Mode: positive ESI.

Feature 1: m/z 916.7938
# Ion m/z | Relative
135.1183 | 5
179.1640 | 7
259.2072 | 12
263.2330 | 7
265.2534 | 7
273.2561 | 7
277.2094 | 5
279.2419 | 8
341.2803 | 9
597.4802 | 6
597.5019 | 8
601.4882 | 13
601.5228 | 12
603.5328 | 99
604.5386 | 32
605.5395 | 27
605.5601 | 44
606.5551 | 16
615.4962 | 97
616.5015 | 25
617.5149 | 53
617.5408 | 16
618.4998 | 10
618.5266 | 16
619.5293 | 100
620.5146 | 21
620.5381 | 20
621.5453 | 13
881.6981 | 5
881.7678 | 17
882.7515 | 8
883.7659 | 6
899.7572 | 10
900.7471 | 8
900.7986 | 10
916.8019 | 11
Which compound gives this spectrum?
Best ion formula, uncertain: C57H106NO7+. Eluted at 475 s. CE 20.
Peak assignments: 259.2072 C18H27O+; 265.2534 C18H33O+; 273.2561 C20H33+; 603.5328 C39H71O4+; 615.4962 C39H67O5+; 617.5149 C39H69O5+; 617.5408 C39H71NO4+•; 619.5293 C39H71O5+; 620.5381 C39H72O5+•; 621.5453 C39H73O5+; 882.7515 C56H100NO6+ (loss of CH6O); 916.8019 C57H106NO7+ precursor

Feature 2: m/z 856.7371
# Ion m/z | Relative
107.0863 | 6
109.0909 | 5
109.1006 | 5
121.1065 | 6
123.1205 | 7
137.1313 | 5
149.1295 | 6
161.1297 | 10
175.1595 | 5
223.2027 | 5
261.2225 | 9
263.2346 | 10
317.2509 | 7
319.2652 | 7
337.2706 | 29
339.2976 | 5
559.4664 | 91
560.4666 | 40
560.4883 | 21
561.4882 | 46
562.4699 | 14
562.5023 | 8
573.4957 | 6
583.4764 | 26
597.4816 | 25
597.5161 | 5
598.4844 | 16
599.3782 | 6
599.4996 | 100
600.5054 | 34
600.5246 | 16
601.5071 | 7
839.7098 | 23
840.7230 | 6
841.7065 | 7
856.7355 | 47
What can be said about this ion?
The ion is C54H98NO6+. This scan alone may not settle the call. Eluted at 479 s. CE 20.

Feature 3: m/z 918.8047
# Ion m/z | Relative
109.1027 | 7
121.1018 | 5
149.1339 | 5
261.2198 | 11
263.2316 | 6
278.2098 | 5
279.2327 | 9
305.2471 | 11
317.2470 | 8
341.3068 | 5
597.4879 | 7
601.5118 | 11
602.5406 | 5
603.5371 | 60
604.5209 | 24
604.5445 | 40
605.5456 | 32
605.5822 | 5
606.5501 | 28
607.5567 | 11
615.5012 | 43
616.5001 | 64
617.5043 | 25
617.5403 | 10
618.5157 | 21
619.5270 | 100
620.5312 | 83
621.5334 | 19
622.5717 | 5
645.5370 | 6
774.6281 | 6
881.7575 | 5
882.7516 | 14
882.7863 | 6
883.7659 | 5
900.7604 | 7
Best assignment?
Best ion formula, uncertain: C57H106NO7+. The selected precursor is its M+2 isotope peak. Confidence 0.78. Eluted at 473 s. CE 20.

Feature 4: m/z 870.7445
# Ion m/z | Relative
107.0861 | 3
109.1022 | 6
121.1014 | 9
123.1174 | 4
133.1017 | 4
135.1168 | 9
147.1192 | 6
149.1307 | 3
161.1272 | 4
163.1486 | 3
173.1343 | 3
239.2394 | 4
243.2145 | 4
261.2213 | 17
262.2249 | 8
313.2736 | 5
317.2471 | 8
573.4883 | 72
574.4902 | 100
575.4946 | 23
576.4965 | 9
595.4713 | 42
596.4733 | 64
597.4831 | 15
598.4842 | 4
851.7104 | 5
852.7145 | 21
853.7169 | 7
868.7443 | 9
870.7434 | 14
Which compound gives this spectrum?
The ion is C55H98NO6+. The selected precursor is its M+2 isotope peak. Eluted at 476 s. CE 20.

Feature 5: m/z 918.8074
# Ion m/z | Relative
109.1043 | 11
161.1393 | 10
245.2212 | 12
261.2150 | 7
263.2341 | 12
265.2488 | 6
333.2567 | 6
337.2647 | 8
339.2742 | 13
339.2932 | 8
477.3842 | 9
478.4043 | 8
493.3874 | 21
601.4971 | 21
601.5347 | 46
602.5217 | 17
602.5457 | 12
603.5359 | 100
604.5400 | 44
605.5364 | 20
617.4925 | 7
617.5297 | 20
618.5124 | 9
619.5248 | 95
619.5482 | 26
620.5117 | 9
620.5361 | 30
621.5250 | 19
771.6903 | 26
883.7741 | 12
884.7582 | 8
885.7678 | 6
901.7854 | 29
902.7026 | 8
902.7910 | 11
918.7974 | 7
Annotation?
Best ion formula, uncertain: C57H108NO7+. Eluted at 478 s. CE 20.
Peak assignments: 333.2567 C25H33+; 478.4043 C33H52NO+; 493.3874 C30H53O5+; 603.5359 C39H71O4+; 605.5364 C35H73O7+; 618.5124 C38H68NO5+; 619.5482 C36H75O7+; 620.5361 C39H72O5+•; 771.6903 C50H91O5+; 883.7741 C57H103O6+ (loss of H2O + NH3); 901.7854 C57H105O7+ (loss of NH3)

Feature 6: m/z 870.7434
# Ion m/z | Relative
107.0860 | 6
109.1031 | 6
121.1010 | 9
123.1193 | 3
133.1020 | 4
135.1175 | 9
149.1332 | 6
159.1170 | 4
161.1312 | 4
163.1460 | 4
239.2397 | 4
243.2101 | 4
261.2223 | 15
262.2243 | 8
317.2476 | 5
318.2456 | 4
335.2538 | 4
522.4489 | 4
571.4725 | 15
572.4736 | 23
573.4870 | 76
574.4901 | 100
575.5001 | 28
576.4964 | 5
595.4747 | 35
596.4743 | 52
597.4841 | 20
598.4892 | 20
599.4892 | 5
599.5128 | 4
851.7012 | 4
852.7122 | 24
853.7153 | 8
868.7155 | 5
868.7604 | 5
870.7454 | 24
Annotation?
The ion is C55H98NO6+. The selected precursor is its M+2 isotope peak. Eluted at 472 s. CE 20.

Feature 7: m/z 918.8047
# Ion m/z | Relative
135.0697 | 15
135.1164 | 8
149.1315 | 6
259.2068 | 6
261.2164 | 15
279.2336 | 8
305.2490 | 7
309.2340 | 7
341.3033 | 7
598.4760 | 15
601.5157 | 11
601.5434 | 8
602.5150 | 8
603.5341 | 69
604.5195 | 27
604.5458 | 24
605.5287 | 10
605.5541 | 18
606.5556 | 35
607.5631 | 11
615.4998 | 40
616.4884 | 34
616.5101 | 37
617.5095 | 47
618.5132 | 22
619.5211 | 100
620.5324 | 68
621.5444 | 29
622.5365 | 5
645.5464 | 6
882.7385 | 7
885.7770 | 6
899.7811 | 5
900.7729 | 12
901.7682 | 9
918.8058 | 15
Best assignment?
Best ion formula, uncertain: C57H108NO7+. This scan alone may not settle the call. Eluted at 474 s. CE 20.

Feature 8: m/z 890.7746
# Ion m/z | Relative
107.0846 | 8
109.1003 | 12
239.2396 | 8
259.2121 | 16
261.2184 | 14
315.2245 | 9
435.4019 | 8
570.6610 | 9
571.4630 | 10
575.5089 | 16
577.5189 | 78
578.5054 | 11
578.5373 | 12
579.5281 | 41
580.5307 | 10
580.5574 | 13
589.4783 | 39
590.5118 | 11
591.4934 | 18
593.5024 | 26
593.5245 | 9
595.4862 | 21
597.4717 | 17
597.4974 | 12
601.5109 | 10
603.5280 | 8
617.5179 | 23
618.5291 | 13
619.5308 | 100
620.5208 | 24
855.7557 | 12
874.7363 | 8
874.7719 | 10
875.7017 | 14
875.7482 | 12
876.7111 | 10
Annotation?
Best ion formula, uncertain: C55H104NO7+. This scan alone may not settle the call. Confidence 0.86. Eluted at 471 s. CE 20.
Peak assignments: 107.0846 C8H11+; 109.1003 C8H13+; 577.5189 C37H69O4+; 580.5574 C41H72O+•; 593.5024 C36H67NO5+•; 597.4717 C35H65O7+; 618.5291 C35H72NO7+; 619.5308 C39H71O5+

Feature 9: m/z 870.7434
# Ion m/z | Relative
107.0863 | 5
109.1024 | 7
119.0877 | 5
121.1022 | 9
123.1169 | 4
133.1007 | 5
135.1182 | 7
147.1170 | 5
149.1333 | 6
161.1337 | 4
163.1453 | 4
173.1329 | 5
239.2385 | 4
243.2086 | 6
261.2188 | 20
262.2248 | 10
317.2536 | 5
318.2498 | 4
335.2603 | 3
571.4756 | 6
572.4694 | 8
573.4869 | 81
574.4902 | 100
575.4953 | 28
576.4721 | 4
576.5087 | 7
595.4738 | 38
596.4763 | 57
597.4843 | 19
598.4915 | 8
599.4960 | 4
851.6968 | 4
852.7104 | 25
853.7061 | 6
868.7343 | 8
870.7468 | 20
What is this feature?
The ion is C55H98NO6+. The selected precursor is its M+2 isotope peak. Eluted at 473 s. CE 20.

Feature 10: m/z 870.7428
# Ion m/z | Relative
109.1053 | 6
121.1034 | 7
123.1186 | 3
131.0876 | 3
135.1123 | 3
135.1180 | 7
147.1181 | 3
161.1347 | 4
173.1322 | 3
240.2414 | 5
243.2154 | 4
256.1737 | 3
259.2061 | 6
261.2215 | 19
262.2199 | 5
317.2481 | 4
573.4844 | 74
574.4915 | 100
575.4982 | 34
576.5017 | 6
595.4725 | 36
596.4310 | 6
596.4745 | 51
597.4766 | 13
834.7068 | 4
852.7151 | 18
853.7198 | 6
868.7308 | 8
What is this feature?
The ion is C55H98NO6+. The selected precursor is its M+2 isotope peak. Eluted at 478 s. CE 20.

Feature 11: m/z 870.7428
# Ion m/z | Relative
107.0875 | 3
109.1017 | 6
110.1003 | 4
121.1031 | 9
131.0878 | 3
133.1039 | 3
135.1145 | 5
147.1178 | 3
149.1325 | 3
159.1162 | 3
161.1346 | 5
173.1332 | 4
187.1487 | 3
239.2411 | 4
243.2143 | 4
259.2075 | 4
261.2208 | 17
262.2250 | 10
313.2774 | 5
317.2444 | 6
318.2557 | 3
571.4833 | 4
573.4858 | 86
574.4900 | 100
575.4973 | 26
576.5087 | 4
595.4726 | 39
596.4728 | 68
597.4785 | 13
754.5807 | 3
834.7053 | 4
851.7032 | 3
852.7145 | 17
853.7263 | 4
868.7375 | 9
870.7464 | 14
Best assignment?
The ion is C55H98NO6+. The selected precursor is its M+2 isotope peak. Eluted at 477 s. CE 20.

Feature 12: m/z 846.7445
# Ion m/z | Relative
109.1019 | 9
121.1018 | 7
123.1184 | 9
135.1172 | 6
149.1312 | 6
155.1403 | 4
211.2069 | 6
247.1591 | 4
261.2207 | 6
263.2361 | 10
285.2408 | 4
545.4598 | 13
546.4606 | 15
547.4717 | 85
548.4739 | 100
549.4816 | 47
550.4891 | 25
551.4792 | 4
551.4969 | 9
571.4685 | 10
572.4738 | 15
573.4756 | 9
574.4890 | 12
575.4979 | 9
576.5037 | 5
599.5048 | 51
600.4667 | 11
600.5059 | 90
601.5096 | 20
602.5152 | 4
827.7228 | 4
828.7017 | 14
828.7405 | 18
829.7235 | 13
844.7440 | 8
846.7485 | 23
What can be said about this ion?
The ion is C53H98NO6+. The selected precursor is its M+2 isotope peak. Eluted at 485 s. CE 20.

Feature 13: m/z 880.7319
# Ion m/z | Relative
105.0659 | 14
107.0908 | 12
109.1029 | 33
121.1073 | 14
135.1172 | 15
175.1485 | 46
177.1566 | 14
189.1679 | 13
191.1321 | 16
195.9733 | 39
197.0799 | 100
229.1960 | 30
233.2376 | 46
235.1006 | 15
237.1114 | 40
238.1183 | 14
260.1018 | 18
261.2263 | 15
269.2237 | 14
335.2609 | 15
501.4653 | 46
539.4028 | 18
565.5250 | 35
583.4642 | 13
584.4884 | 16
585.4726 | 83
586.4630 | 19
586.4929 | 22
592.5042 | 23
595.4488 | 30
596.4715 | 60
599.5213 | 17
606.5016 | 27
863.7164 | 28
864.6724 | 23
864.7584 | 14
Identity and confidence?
The ion is C56H98NO6+. Likely class: Glycerolipids. This scan alone may not settle the call. Confidence 0.94. Eluted at 472 s. CE 20.
Peak assignments: 135.1172 C10H15+; 175.1485 C13H19+; 197.0799 C10H13O4+; 229.1960 C17H25+; 237.1114 C13H17O4+; 335.2609 C24H33N+•; 501.4653 C34H61O2+; 565.5250 C39H67NO+•; 584.4884 C34H66NO6+; 585.4726 C37H63NO4+•; 586.4929 C38H66O4+•; 592.5042 C37H68O5+•; 599.5213 C36H71O6+; 606.5016 C41H66O3+•; 863.7164 C56H95O6+ (loss of NH3)

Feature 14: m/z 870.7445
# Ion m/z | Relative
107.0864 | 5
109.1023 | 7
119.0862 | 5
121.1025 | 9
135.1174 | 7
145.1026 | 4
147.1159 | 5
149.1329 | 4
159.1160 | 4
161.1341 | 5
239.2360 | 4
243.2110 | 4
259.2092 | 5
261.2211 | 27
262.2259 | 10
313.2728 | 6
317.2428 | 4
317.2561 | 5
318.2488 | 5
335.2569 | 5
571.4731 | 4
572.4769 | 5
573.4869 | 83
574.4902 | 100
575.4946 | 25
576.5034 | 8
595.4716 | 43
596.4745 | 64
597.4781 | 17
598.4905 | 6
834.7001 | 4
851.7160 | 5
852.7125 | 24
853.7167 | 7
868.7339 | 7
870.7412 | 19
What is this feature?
The ion is C55H98NO6+. The selected precursor is its M+2 isotope peak. Eluted at 475 s. CE 20.

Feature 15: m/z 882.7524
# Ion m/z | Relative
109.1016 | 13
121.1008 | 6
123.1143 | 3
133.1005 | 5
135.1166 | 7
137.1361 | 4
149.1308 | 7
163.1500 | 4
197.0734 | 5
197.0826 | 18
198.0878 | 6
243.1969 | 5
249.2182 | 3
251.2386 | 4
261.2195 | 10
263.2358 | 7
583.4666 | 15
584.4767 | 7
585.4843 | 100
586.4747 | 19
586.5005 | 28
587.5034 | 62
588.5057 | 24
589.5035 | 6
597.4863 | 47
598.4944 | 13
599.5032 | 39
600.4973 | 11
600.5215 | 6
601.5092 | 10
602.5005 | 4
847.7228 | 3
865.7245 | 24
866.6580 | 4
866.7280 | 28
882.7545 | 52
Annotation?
The ion is C56H100NO6+. Likely class: Glycerolipids. Confidence 0.99. Eluted at 485 s. CE 20.
Peak assignments: 109.1016 C8H13+; 121.1008 C9H13+; 133.1005 C10H13+; 135.1166 C10H15+; 197.0826 C13H11NO+•; 243.1969 C14H27O3+; 263.2358 C18H31O+; 587.5034 C38H67O4+; 597.4863 C39H65O4+; 598.4944 C39H66O4+•; 599.5032 C39H67O4+; 600.4973 C38H66NO4+; 600.5215 C35H70NO6+; 865.7245 C56H97O6+ (loss of NH3); 866.7280 C55H96NO6+ (loss of CH4); 882.7545 C56H100NO6+ precursor

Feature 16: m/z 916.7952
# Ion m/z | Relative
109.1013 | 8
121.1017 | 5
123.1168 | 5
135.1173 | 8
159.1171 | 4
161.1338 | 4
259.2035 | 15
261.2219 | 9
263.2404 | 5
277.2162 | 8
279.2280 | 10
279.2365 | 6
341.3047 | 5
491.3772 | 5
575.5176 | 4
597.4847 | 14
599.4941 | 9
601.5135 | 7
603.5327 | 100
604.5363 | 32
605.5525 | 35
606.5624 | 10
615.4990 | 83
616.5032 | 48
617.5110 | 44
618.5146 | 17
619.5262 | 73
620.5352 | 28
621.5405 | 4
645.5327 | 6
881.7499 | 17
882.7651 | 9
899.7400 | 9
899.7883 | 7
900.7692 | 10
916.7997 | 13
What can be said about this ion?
Best ion formula, uncertain: C57H106NO7+. Eluted at 472 s. CE 20.
Peak assignments: 109.1013 C8H13+; 121.1017 C9H13+; 123.1168 C9H15+; 135.1173 C10H15+; 261.2219 C18H29O+; 277.2162 C18H29O2+; 341.3047 C21H41O3+; 603.5327 C39H71O4+; 605.5525 C39H73O4+; 615.4990 C39H67O5+; 616.5032 C39H68O5+•; 617.5110 C39H69O5+; 619.5262 C39H71O5+; 620.5352 C39H72O5+•; 900.7692 C56H102NO7+ (loss of CH4); 916.7997 C57H106NO7+ precursor

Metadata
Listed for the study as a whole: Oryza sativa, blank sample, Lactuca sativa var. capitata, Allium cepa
Instrument: Waters Xevo G2 Q-Tof
Sample metadata: biomaterial provider: NARO Genebank; organism: Glycine max; cultivar: Masshokutou; tissue: seed; bio material: MAFF:JP27603
Study: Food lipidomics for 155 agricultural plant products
